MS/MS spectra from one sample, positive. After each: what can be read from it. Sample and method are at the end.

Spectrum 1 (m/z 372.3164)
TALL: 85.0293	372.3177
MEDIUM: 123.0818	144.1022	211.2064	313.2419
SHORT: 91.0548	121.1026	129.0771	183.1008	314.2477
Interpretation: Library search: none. No formula scored well. Neutral losses: C3H9N to 313.2419. Small ions: 144.1022 C7H14NO2+. RT 6.1 min.

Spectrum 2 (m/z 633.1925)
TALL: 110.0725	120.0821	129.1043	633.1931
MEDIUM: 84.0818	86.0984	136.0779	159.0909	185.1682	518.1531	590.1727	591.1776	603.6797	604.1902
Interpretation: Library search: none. No formula scored well. RT 5.0 min.

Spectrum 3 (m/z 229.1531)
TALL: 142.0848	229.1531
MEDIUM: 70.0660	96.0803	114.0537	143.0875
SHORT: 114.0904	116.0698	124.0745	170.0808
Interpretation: Tentatively Tmap, CC(C(=O)N1CCCC1C(=O)[O-])[N+](C)(C)C (C11H21N2O3, [M]+). RT 0.4 min.
Ranked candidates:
Tmap, CC(C(=O)N1CCCC1C(=O)[O-])[N+](C)(C)C as [M]+ (0.69)
C[N+](C)(C)CCC(=O)N1CCCC1C(=O)O as [M]+ (in silico) (0.03)
not listed (0.28)
Assigned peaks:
m/z 229.1531 precursor
m/z 142.0848 C7H12NO2+ loss of C4H9NO
m/z 124.0745 C7H10NO+ loss of C4H11NO2
m/z 114.0537 C5H8NO2+ loss of C6H13NO
m/z 96.0803 C6H10N+ loss of C5H11NO3

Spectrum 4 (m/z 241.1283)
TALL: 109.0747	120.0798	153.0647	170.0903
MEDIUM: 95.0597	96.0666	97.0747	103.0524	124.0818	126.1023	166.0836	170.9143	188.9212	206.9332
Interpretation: [M+H]+ of C10H16N4O3, probably Anserine, Cn1cncc1CC(NC(=O)CCN)C(=O)O. A better scan would help confirm this. RT 0.5 min.
Ranked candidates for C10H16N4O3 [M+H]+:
Anserine, Cn1cncc1CC(NC(=O)CCN)C(=O)O (0.82)
not listed (0.18)
Assigned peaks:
m/z 170.0903 C7H12N3O2+ from *NC(Cc1cncn1C)C(=O)O
m/z 153.0647 C7H9N2O2+ from *C(Cc1cncn1C)C(=O)O
m/z 126.1023 C6H12N3+ loss of C4H5NO3
m/z 109.0747 C6H9N2+ loss of C4H8N2O3
m/z 103.0524 C8H7+ loss of C2H10N4O3
m/z 97.0747 C5H9N2+ from *Cc1cncn1C
m/z 95.0597 C5H7N2+ from *Cc1cncn1C

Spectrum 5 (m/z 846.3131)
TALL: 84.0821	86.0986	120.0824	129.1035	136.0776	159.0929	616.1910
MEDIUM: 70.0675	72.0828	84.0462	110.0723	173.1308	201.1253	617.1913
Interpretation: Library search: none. No formula scored well. RT 5.7 min.

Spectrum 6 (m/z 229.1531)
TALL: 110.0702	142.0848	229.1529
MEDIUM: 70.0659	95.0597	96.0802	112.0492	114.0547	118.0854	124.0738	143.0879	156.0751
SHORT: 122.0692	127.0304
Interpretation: [M]+ of C11H21N2O3, probably Tmap, CC(C(=O)N1CCCC1C(=O)[O-])[N+](C)(C)C. RT 0.3 min.
Ranked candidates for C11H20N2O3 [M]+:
Tmap, CC(C(=O)N1CCCC1C(=O)[O-])[N+](C)(C)C (0.77)
not listed (0.23)
Assigned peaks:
m/z 229.1529 precursor
m/z 142.0848 C7H12NO2+ loss of C4H9NO
m/z 124.0738 C7H10NO+ loss of C4H11NO2
m/z 118.0854 C5H12NO2+ loss of C6H9NO
m/z 114.0547 C5H8NO2+ loss of C6H13NO
m/z 96.0802 C6H10N+ loss of C5H11NO3
m/z 95.0597 C5H7N2+ loss of C6H14O3
m/z 70.0659 C4H8N+ pyrrolinium (proline/pyrrolidine immonium)

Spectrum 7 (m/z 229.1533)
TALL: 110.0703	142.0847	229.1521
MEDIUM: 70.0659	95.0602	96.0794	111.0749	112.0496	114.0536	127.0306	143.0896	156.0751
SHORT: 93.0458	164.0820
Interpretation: [M]+ of C11H21N2O3, probably Tmap, CC(C(=O)N1CCCC1C(=O)[O-])[N+](C)(C)C. RT 0.3 min.
Ranked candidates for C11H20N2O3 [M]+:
Tmap, CC(C(=O)N1CCCC1C(=O)[O-])[N+](C)(C)C (0.76)
not listed (0.24)
Assigned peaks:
m/z 229.1521 precursor
m/z 142.0847 C7H12NO2+ loss of C4H9NO
m/z 114.0536 C5H8NO2+ loss of C6H13NO
m/z 96.0794 C6H10N+ loss of C5H11NO3
m/z 95.0602 C5H7N2+ loss of C6H14O3
m/z 70.0659 C4H8N+ pyrrolinium (proline/pyrrolidine immonium)

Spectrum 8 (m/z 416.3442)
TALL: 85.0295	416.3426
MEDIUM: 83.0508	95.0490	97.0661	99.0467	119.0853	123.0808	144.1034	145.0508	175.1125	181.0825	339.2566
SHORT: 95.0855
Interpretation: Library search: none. No formula scored well. Small ions: 123.0808 C8H11O+, 119.0853 C9H11+, 95.0855 C7H11+. RT 6.1 min.

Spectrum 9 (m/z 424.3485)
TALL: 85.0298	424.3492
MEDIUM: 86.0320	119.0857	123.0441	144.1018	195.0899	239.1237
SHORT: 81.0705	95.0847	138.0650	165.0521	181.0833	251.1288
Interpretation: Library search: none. No formula scored well. Small ions: 144.1018 C7H14NO2+, 123.0441 C7H7O2+, 119.0857 C9H11+, 95.0847 C7H11+, 81.0705 C6H9+. RT 6.5 min.

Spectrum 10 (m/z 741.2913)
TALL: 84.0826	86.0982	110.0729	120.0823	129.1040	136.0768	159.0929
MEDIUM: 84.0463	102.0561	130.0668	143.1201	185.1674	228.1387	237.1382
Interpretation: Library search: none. No formula scored well. RT 4.8 min.

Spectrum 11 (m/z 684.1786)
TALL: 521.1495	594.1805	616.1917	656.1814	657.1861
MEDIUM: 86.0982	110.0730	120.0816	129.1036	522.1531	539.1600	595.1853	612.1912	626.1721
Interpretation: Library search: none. No formula scored well. Neutral losses: CO to 656.1814. RT 5.6 min.

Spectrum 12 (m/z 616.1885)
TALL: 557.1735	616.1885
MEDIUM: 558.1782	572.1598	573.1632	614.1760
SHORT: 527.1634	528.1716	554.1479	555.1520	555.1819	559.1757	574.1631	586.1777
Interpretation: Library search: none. Ranked ion formulas (unconfirmed): C32H30N3O10+, score 0.22; C29H31FN3O11+, score 0.17. Neutral losses: CH2O to 586.1777. RT 5.9 min.

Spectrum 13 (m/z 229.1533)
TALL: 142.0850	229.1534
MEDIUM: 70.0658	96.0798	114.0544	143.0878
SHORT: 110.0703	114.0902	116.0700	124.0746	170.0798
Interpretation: Tentatively Tmap, CC(C(=O)N1CCCC1C(=O)[O-])[N+](C)(C)C (C11H21N2O3, [M]+). RT 0.3 min.
Ranked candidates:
Tmap, CC(C(=O)N1CCCC1C(=O)[O-])[N+](C)(C)C as [M]+ (0.68)
C[N+](C)(C)CCC(=O)N1CCCC1C(=O)O as [M]+ (in silico) (0.03)
not listed (0.29)
Assigned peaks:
m/z 229.1534 precursor
m/z 142.0850 C7H12NO2+ loss of C4H9NO
m/z 124.0746 C7H10NO+ loss of C4H11NO2
m/z 114.0902 C6H12NO+ loss of C5H9NO2
m/z 114.0544 C5H8NO2+ loss of C6H13NO
m/z 96.0798 C6H10N+ loss of C5H11NO3
m/z 70.0658 C4H8N+ loss of C7H13NO3

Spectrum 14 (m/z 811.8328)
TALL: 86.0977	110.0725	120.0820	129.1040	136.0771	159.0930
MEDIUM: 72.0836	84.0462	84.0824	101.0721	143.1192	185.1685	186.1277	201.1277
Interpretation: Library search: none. No formula scored well. RT 5.1 min.

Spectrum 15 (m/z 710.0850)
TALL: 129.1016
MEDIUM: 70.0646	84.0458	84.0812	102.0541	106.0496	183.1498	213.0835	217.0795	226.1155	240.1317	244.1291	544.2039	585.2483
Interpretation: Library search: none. No formula scored well. Small ions: 106.0496 C3H8NO3+, 102.0541 C4H8NO2+, 84.0812 C5H10N+, 70.0646 C4H8N+. Commonly read as 84.0812 (lysine or pipecolate immonium), though other structures fit. RT 3.1 min.

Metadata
Species: Rattus sp.
MS platform: maXis
Preparation in this study: C18 reversed-phase UHPLC with Bruker maXis Impact, positive polarity LC-MS/MS.
Sample: material: pelvic floor muscle; extract: dilution 1X
Title: Rat Pelvic Floor Muscles Test Dataset Upload 2
